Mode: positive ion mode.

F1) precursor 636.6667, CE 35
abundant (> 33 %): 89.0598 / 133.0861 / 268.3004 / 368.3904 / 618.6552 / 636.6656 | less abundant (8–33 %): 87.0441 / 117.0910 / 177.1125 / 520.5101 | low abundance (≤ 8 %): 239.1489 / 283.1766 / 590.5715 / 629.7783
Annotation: Mass differences fit H2O to 618.6552. C42H86NO2+; most likely C42H85NO2 as [M+H]+. No structure assigned. (p = 0.70) The spectrum may be mixed. Retention time: 11.0 min.
Structure candidates for C42H85NO2 [M+H]+, most likely first: N-[(2S,3R)-3-hydroxyoctadecan-2-yl]tetracosanamide, CCCCCCCCCCCCCCCCCCCCCCCC(=O)NC(C)C(O)CCCCCCCCCCCCCCC 0.30; N-(1-hydroxyoctadecan-2-yl)tetracosanamide, CCCCCCCCCCCCCCCCCCCCCCCC(=O)NC(CO)CCCCCCCCCCCCCCCC 0.05; something else 0.65

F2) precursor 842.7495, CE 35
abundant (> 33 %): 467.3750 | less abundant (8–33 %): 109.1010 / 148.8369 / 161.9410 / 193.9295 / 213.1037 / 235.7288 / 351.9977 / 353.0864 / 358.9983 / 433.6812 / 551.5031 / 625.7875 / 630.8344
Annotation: By mass alone: 109.1010 C8H13+. Retention time: 11.0 min.

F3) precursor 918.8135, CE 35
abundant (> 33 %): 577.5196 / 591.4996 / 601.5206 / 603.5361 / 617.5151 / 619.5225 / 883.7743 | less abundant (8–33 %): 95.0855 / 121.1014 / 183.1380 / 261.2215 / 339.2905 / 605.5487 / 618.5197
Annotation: Mass differences fit H2O + NH3 to 883.7743. C57H108NO7+; most likely C57H104O7 as [M+NH4]+. No structure assigned. (p = 0.90). Retention time: 11.0 min.

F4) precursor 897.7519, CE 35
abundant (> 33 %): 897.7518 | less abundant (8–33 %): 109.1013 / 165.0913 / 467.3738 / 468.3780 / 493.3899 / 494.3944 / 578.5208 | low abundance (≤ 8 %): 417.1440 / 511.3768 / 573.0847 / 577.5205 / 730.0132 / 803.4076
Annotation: Best ion formula, uncertain: C55H102NaO7+. The spectrum may be mixed. Retention time: 11.0 min.

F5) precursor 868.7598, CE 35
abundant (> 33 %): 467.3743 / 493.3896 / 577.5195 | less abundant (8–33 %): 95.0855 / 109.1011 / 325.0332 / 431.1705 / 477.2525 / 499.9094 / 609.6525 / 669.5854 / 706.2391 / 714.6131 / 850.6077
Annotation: By mass alone: 109.1011 C8H13+, 95.0855 C7H11+. Retention time: 11.0 min.

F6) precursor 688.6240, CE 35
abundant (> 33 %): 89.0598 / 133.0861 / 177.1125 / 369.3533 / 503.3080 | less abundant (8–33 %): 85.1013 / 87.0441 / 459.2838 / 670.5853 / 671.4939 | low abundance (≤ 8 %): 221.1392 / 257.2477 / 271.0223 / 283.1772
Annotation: By mass alone: 89.0598 C4H9O2+, 87.0441 C4H7O2+, 85.1013 C6H13+. The spectrum may be mixed. Retention time: 11.0 min.

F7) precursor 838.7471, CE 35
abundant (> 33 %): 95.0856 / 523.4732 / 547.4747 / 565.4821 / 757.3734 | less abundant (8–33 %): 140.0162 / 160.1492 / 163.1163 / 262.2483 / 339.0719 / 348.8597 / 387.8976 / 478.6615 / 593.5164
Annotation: By mass alone: 95.0856 C7H11+. Retention time: 11.0 min.

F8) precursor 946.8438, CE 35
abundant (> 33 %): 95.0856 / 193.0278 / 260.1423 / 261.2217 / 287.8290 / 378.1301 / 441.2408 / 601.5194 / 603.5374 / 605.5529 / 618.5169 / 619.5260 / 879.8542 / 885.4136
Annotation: Best ion formula, uncertain: C59H112NO7+. This scan alone may not settle the call. Retention time: 11.0 min.

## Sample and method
Source: Homo sapiens
Instrument: Obitrap ID-X Tribrid
Clinical group: deceased body donor
Material: tibial bone
Method: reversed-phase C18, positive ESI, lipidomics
Decomposition stage: Skeletonised
Time: 219 days post-mortem
Project: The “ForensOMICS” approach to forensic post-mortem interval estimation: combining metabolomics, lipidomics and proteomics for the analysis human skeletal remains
